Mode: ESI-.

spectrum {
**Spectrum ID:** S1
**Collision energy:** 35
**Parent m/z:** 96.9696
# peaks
52.9195 <6> / 60.9928 <74> [CHO3- (loss of HCl)] /
78.9587 <100> [CClO2- (loss of H2O)] / 96.9694 <9> [precursor]
}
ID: Ion CH2ClO3-, likely [M-H]- of CH3ClO3; structure open. A better scan would help confirm this. RT = 9.5 min.
Chance of each structure: chloromethanetriol, OC(O)(O)Cl as [M-H]-: 28%; Carbonic acid, O=C(O)O as [M+Cl]-: 5%; something else: 67%

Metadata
Source: Vibrio cholerae
Instrument: Thermo Fusion Orbitrap
Material: bacterial cells
Strain: N16961 background
Method: hilic neg
Sample: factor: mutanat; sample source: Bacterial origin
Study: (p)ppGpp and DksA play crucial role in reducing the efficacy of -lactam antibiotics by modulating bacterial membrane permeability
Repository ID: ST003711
